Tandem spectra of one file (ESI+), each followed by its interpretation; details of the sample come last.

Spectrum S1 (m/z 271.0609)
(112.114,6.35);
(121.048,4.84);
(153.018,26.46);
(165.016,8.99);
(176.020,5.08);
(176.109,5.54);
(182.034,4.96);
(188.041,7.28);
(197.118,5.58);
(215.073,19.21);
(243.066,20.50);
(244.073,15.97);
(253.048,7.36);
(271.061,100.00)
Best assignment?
Best ion formula, uncertain: C15H11O5+. Retention time: 4.4 min.

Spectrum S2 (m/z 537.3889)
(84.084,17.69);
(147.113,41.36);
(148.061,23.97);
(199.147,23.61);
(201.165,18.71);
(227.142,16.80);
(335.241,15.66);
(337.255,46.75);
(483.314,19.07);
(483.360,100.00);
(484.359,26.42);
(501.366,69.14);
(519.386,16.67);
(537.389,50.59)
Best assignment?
[M+H]+ of C30H52N2O6; a weak lead is Lys-CA, CC(CCC(=O)NC(CCCCN)C(=O)O)C1CCC2C3C(O)CC4CC(O)CCC4(C)C3CC(O)C12C or something close to it. Likely class: Steroids and steroid derivatives. Confidence 0.59. Retention time: 4.4 min.
Candidates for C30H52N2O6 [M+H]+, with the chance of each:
  Lys-CA, CC(CCC(=O)NC(CCCCN)C(=O)O)C1CCC2C3C(O)CC4CC(O)CCC4(C)C3CC(O)C12C, p=0.24
  CC(CCC(=O)C(N)(CCCCN)C(=O)O)C1CCC2C3C(O)CC4CC(O)CCC4(C)C3CC(O)C12C, p=0.07
  CC(CCC(=O)NCCCCC(N)C(=O)O)C1CCC2C3C(O)CC4CC(O)CCC4(C)C3CC(O)C12C (in silico), p=0.03
  something else, p=0.66
Annotated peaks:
  537.389 = C30H53N2O6+ precursor
  501.366 = C30H49N2O4+ (2 H2O lost)
  483.360 = C30H47N2O3+ (3 H2O lost)
  335.241 = C17H35O6+
  199.147 = C15H19+
  148.061 = C5H10NO4+
  147.113 = C6H15N2O2+

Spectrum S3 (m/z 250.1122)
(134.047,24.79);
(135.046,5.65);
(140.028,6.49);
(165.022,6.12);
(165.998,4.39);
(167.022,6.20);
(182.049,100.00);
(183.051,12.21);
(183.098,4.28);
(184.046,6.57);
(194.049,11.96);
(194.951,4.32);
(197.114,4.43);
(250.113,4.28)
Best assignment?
C11H16N5S+; most likely C11H15N5S as [M+H]+. No structure assigned. A better scan would help confirm this. Confidence 0.85. Retention time: 4.5 min.
Candidates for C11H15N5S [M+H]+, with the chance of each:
  N-(3-methylbut-2-enyl)-2-methylsulfanyl-7H-purin-6-amine, CSc1nc(NCC=C(C)C)c2[nH]cnc2n1, p=0.13
  something else, p=0.87
Annotated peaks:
  250.113 = C11H16N5S+ precursor
  194.049 = C7H8N5S+ (C4H8 lost)
  182.049 = C6H8N5S+ (C5H8 lost)
  165.022 = C6H5N4S+ (C5H11N lost)
  140.028 = C5H6N3S+
  134.047 = C5H4N5+

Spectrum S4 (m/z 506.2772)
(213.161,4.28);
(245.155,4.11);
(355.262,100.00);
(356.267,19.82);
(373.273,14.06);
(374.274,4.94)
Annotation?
Composition C24H44NO8S+; not identified further. A better scan would help confirm this. Retention time: 4.6 min.

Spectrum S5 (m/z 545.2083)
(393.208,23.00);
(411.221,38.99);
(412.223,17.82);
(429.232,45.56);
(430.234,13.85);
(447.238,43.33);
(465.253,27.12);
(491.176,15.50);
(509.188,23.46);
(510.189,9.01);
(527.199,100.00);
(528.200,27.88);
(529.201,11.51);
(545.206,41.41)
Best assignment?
Neutral losses: H2O to 527.199, 2 H2O to 509.188, 3 H2O to 491.176, SO3 to 465.253. No formula scored well. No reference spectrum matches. Retention time: 4.6 min.

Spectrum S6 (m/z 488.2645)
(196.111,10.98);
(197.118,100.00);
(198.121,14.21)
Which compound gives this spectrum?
Best ion formula, uncertain: C27H38NO7+. A better scan would help confirm this. Confidence 0.75. Retention time: 4.6 min.
Annotated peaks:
  197.118 = C11H17O3+
  196.111 = C14H14N+

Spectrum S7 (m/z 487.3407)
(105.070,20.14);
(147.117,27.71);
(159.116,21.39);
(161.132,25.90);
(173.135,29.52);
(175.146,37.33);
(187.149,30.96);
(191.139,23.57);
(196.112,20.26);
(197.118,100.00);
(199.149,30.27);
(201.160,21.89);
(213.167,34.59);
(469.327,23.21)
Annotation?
C30H47O5+; most likely C30H46O5 as [M+H]+. No structure assigned. Retention time: 4.9 min.

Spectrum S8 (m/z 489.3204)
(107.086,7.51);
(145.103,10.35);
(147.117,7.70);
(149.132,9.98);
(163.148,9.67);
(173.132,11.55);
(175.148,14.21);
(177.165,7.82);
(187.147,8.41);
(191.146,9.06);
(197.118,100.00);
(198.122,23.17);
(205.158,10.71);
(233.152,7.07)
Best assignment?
Best ion formula, uncertain: C29H45O6+. Confidence 0.89. Retention time: 5.0 min.
Candidates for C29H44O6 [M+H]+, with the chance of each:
  CC1(C)CCC2(C(=O)O)CCC3=C(CCC4C3(C)CCC3C4(C)CC(O)C(O)C3(C)C(=O)O)C2C1, p=0.15
  something else, p=0.85
Annotated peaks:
  233.152 = C15H21O2+
  205.158 = C14H21O+
  197.118 = C11H17O3+
  187.147 = C14H19+
  177.165 = C13H21+
  175.148 = C13H19+
  173.132 = C13H17+
  163.148 = C12H19+
  149.132 = C11H17+
  147.117 = C11H15+
  107.086 = C8H11+

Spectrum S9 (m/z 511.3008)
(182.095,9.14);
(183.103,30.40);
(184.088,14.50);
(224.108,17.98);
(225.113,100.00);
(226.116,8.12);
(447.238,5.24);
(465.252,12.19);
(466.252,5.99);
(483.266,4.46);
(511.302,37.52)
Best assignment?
Best ion formula, uncertain: C29H44NaO6+. A better scan would help confirm this. Confidence 0.69. Retention time: 5.0 min.
Annotated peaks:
  511.302 = C29H44NaO6+ precursor
  225.113 = C12H17O4+
  184.088 = C13H12O+•

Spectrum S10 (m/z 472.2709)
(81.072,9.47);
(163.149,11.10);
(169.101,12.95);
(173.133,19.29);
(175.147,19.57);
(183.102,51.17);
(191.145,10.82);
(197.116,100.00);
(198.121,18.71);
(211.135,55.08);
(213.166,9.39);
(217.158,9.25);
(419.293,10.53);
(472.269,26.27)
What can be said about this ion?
Small ions: 173.133 C13H17+, 169.101 C13H13+, 163.149 C12H19+. No formula scored well. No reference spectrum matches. Retention time: 5.1 min.

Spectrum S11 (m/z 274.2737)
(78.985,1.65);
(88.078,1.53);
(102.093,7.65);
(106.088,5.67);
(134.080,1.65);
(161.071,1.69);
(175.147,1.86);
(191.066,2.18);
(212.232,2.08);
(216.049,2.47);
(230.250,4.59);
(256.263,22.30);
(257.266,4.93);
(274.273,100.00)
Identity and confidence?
Composition C16H36NO2+; not identified further. Retention time: 5.2 min.

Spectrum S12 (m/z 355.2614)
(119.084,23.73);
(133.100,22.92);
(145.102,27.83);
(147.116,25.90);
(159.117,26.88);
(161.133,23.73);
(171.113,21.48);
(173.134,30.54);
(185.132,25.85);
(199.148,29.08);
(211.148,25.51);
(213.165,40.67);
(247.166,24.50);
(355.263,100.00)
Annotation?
Best ion formula, uncertain: C24H35O2+. Retention time: 5.2 min.

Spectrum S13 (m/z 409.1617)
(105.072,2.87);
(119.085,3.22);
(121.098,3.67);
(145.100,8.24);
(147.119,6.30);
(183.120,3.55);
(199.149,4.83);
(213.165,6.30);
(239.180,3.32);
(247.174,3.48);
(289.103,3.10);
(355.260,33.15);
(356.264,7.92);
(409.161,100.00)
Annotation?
Best ion formula, uncertain: C22H26NaO6+. A better scan would help confirm this. Retention time: 5.2 min.

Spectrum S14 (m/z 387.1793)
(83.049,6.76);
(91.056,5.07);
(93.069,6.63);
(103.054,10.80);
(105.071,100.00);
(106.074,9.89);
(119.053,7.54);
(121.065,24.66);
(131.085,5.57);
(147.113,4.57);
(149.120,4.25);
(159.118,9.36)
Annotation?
Composition C22H27O6+; not identified further. A better scan would help confirm this. Retention time: 5.2 min.

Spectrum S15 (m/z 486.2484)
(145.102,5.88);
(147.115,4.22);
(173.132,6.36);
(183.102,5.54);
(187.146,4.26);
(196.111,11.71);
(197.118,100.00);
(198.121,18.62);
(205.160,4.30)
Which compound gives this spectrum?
Small ions: 173.132 C13H17+, 145.102 C11H13+. No formula scored well. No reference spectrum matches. Retention time: 5.2 min.

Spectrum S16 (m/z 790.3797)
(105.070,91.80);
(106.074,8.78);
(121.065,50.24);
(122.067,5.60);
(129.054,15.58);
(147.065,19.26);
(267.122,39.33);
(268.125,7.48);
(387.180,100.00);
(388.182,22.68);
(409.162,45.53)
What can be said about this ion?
Best ion formula, uncertain: C44H56NO12+. Another ion of the same compound would help confirm this. Confidence 0.59. Retention time: 5.3 min.
Annotated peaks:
  409.162 = C24H25O6+
  387.180 = C22H27O6+
  267.122 = C14H19O5+
  147.065 = C6H11O4+
  129.054 = C6H9O3+
  121.065 = C8H9O+
  105.070 = C8H9+

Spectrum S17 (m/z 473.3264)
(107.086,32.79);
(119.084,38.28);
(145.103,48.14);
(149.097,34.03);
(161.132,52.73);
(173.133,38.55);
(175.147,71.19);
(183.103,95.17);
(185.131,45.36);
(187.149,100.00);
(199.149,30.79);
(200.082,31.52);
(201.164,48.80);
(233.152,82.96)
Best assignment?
Composition C29H45O5+; not identified further. A better scan would help confirm this. Retention time: 5.3 min.

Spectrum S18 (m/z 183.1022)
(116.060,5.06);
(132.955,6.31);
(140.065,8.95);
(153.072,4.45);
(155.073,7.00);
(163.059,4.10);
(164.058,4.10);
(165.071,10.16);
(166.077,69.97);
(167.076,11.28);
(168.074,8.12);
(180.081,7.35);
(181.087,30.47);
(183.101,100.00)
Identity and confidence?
Composition C10H15O3+; not identified further. May be an in-source fragment. Retention time: 5.3 min.

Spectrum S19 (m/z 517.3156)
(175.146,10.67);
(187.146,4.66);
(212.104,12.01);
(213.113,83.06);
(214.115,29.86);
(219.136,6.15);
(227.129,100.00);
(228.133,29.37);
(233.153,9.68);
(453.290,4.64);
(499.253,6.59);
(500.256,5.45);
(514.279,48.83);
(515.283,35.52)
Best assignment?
Best ion formula, uncertain: C30H45O7+. A better scan would help confirm this. Retention time: 5.3 min.

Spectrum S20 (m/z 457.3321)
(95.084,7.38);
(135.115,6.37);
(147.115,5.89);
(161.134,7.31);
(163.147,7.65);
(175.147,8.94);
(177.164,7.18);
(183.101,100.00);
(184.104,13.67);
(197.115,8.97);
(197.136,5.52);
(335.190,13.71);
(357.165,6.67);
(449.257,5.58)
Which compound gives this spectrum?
Best ion formula, uncertain: C29H45O4+. A better scan would help confirm this. Confidence 0.77. Retention time: 5.4 min.
Annotated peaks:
  183.101 = C10H15O3+
  177.164 = C13H21+

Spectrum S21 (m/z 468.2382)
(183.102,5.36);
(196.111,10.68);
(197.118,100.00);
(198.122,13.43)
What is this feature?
Ranked ion formulas (unconfirmed): C22H39NNaO6S+ (100% of fragment height). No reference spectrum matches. Retention time: 5.5 min.

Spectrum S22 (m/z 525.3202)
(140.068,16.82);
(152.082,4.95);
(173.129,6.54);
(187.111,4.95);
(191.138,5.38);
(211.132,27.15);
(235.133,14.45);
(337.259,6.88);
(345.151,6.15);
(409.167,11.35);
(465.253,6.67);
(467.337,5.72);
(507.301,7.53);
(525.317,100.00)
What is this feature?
Best ion formula, uncertain: C30H46NaO6+. A better scan would help confirm this. Retention time: 5.5 min.

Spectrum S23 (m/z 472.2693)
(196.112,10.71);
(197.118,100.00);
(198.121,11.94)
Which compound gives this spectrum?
Best ion formula, uncertain: C27H38NO6+. A better scan would help confirm this. Confidence 0.77. Retention time: 5.6 min.
Candidates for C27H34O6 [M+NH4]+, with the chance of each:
  C=C1CCC2C(C)(CO)C(O)CCC2(C)C1CC=C1C(=O)OCC1OC(=O)c1ccccc1, p=0.17
  something else, p=0.83
Annotated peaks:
  197.118 = C11H17O3+
  196.112 = C14H14N+

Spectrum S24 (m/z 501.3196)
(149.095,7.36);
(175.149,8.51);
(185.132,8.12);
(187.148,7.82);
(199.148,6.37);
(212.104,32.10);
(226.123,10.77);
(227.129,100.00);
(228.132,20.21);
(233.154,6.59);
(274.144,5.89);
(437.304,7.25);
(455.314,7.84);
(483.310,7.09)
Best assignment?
C30H45O6+; most likely C30H44O6 as [M+H]+. No structure assigned. Confidence 0.78. Retention time: 5.6 min.
Annotated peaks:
  483.310 = C30H43O5+ (H2O lost)
  455.314 = C29H43O4+ (CH2O2 lost)
  437.304 = C29H41O3+ (CH2O2 + H2O lost)
  233.154 = C15H21O2+
  227.129 = C12H19O4+
  212.104 = C11H16O4+•
  199.148 = C15H19+
  187.148 = C14H19+
  185.132 = C14H17+
  175.149 = C13H19+
  149.095 = C10H13O+

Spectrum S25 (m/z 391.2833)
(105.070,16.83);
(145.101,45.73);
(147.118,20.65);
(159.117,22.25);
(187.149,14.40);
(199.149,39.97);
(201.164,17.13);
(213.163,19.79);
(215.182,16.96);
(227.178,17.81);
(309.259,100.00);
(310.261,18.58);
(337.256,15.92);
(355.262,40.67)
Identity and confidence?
[M+H]+ of C24H38O4; best candidate, uncertain: 12-Ketolithocholic acid, CC(CCC(=O)O)C1CCC2C3CCC4CC(O)CCC4(C)C3CC(=O)C12C. Likely class: Steroids and steroid derivatives. Confidence 0.54. Retention time: 5.6 min.
Candidates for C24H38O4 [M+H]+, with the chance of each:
  12-Ketolithocholic acid, CC(CCC(=O)O)C1CCC2C3CCC4CC(O)CCC4(C)C3CC(=O)C12C, p=0.54
  CC(CC(O)C(=O)O)C1CCC2C3CCC4CCCCC4(C)C3CC(=O)C12C, p=0.05
  7beta-Hydroxy-12-oxo-5beta-cholan-24-oic Acid, CC(CCC(=O)O)C1CCC2C3C(O)CC4CCCCC4(C)C3CC(=O)C12C, p=0.04
  something else, p=0.37
Annotated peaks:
  355.262 = C24H35O2+ (2 H2O lost)
  227.178 = C17H23+
  213.163 = C16H21+
  201.164 = C15H21+
  199.149 = C15H19+
  187.149 = C14H19+
  159.117 = C12H15+
  145.101 = C11H13+
  105.070 = C8H9+

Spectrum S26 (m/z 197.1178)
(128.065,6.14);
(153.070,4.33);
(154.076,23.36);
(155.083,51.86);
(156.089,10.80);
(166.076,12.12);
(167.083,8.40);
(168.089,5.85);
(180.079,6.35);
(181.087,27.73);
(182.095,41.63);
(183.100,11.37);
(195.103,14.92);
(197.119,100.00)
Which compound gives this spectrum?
Neutral losses: CH5N to 166.076. No formula scored well. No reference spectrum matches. Retention time: 5.7 min.

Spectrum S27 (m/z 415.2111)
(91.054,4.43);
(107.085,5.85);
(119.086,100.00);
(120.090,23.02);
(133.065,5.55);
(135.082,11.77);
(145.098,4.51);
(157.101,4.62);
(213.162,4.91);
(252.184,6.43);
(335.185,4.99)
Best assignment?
Composition C24H31O6+; not identified further. Confidence 0.99. Retention time: 5.8 min.
Candidates, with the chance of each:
  Gelomulide O, CC(=O)OC1CC(OC(C)=O)C2(C)C(CCC34OC3C3=C(C)C(=O)OC3CC42)C1(C)C as [M+H-H2O]+, p=0.22
  CCc1ccc(C2OC3COC(c4ccc(CC)cc4)OC3C(C(O)CO)O2)cc1 as [M+H]+, p=0.11
  Dimethyldibenzylidene sorbitol, Cc1ccc(C2OC3COC(c4ccc(C)c(C)c4)OC3C(C(O)CO)O2)cc1C as [M+H]+, p=0.11
  something else, p=0.56
Annotated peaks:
  335.185 = C19H27O5+ (C5H4O lost)
  157.101 = C12H13+
  133.065 = C9H9O+
  119.086 = C9H11+
  107.085 = C8H11+
  91.054 = C7H7+

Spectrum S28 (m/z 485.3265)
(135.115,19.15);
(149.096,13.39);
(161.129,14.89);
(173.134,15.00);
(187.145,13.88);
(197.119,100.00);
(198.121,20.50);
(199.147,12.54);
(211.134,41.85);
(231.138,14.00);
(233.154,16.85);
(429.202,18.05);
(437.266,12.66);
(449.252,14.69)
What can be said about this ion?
Composition C30H45O5+; not identified further. Retention time: 5.9 min.

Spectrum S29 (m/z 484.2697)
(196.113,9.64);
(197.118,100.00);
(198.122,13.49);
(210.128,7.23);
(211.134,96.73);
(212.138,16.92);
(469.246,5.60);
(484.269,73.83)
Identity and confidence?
Best ion formula, uncertain: C31H35N2O3+. The selected precursor is its M+1 isotope peak. Retention time: 6.0 min.

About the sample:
Source: Mus musculus
MS platform: impact
Method: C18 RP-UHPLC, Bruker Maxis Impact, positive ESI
Material: caecum tissue
Health: healthy
Extract: methanol-water (1:1)
Data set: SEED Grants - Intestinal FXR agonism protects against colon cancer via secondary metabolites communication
Keywords: SEED Grants, Mouse, GNPS, Metabolomics
